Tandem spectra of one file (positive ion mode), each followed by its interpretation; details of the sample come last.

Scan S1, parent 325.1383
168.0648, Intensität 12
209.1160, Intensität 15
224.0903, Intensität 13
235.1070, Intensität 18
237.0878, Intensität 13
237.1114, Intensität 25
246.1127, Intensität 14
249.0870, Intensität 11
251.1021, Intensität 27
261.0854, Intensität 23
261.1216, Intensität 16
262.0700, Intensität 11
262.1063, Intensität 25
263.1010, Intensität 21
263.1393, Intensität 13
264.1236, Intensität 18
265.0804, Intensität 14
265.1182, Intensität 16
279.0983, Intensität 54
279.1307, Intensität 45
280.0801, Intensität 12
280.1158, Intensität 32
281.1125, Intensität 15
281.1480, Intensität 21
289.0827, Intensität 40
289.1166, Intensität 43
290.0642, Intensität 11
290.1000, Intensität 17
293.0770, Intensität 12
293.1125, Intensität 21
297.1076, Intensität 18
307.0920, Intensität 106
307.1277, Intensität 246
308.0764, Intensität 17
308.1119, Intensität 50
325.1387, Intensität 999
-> Losses from the precursor: H2O to 307.1277, 2 H2O to 289.1166, CH3NO to 280.1158, CH2O2 to 279.1307. Assigned ions: 289.1166 C15H17N2O4+, 280.1158 C14H18NO5+. Likely formula C15H20N2O6 ([M+H]+, ion C15H21N2O6+). Eluted at 1.6 min.

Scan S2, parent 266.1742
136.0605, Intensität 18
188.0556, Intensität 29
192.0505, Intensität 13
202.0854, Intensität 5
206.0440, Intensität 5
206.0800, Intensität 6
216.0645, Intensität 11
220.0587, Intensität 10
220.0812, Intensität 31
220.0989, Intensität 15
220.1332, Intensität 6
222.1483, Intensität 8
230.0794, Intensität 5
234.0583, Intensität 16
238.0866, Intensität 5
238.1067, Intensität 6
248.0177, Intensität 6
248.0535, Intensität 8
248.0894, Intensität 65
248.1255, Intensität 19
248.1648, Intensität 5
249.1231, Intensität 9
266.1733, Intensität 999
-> Best ion formula, uncertain: C15H24NO3+. A better scan would help confirm this. Eluted at 1.6 min.

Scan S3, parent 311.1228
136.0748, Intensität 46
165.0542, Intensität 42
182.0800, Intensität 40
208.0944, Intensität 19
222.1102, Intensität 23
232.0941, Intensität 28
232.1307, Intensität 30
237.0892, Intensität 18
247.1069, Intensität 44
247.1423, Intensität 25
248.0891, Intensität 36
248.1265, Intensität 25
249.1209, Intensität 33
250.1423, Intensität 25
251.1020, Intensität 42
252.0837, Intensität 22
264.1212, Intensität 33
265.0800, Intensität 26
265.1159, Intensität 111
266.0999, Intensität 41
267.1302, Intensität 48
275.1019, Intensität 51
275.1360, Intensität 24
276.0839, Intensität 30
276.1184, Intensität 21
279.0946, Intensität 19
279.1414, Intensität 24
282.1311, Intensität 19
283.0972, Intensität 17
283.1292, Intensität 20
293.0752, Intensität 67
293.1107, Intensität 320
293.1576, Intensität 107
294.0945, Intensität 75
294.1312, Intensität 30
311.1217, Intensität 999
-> Losses from the precursor: NH3 to 294.0945, H2O to 293.1107, 2 H2O to 275.1019, CH2O2 to 265.1159. Tentatively NC(=O)CCC(NC(Cc1ccc(O)cc1)C(=O)O)C(=O)O or a related isomer (C14H18N2O6, [M+H]+). Eluted at 1.4 min.
Ranked candidates for C14H18N2O6 [M+H]+: NC(=O)CCC(NC(Cc1ccc(O)cc1)C(=O)O)C(=O)O: 0.37; Glutamyltyrosine, NC(CCC(=O)NC(Cc1ccc(O)cc1)C(=O)O)C(=O)O: 0.03; not listed: 0.60

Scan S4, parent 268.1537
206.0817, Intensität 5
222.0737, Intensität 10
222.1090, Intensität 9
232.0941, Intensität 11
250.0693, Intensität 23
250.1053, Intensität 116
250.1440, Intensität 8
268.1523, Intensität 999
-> Best ion formula, uncertain: C14H22NO4+. This spectrum alone may not be enough to confirm it. Eluted at 1.5 min.

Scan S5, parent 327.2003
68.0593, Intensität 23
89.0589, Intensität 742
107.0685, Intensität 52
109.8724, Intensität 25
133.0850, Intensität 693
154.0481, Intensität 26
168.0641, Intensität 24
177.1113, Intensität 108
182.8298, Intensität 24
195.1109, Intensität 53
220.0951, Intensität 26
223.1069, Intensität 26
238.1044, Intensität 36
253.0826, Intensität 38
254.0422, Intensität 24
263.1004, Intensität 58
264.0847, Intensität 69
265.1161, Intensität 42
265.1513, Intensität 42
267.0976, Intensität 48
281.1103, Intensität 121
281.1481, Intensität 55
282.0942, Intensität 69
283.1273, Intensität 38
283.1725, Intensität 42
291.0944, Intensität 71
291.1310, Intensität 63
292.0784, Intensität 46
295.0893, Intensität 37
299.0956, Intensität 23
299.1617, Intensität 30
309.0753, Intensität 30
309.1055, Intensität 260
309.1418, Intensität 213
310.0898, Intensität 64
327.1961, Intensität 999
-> C14H30O8, seen as [M+H]+; assigned to heptaethylene glycol, OCCOCCOCCOCCOCCOCCOCCO. A better scan would help confirm this. Eluted at 1.4 min.
Ranked candidates for C14H30O8 [M+H]+: heptaethylene glycol, OCCOCCOCCOCCOCCOCCOCCO: 0.92; not listed: 0.08

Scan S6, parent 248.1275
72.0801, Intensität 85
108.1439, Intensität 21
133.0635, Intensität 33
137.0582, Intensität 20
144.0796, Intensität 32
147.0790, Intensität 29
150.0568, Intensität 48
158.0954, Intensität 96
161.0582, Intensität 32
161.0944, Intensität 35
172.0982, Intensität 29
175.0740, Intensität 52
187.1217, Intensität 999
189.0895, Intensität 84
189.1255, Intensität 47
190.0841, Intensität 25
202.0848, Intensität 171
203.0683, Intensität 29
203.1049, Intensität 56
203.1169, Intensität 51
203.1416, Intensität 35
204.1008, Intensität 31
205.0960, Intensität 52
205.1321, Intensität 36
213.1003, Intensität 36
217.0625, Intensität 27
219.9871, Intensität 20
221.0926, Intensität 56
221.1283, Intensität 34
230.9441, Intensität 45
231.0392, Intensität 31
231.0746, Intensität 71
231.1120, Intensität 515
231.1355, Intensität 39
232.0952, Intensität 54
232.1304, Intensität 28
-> Losses from the precursor: C2H6O to 202.0848. Composition C14H18NO3+; not identified further. A better scan would help confirm this. Eluted at 1.4 min.

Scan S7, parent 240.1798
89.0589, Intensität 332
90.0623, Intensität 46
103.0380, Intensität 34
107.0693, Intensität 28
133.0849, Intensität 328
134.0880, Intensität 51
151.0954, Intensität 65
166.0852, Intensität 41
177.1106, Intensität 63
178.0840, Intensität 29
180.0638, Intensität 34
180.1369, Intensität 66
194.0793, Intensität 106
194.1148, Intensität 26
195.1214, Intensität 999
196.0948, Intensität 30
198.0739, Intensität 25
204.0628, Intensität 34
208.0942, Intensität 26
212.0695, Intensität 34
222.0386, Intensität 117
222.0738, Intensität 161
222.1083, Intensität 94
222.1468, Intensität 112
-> Losses from the precursor: C2H7N to 195.1214. Likely formula C10H22O5 ([M+NH4]+, ion C10H26NO5+). Class: Organooxygen compounds. A better scan would help confirm this. Eluted at 1.6 min.
Ranked candidates for C10H22O5 [M+NH4]+: 3,6,9,12-Tetraoxatetradecan-1-ol, CCOCCOCCOCCOCCO: 0.35; not listed: 0.65

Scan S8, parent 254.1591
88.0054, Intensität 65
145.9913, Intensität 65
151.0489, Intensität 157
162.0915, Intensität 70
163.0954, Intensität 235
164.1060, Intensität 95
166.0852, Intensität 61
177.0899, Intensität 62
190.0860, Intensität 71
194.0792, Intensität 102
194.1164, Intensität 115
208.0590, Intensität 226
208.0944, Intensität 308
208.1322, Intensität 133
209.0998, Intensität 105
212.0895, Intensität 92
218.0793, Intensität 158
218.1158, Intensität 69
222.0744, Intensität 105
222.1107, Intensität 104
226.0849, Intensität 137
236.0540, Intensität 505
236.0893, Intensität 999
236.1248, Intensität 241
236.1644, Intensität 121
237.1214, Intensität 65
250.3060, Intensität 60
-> Losses from the precursor: C3H9NO2 to 163.0954. Composition C10H24NO6+; not identified further. A better scan would help confirm this. Eluted at 1.5 min.

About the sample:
Source given for the study: environmental samples
MS platform: LTQ Orbitrap Elite
Sample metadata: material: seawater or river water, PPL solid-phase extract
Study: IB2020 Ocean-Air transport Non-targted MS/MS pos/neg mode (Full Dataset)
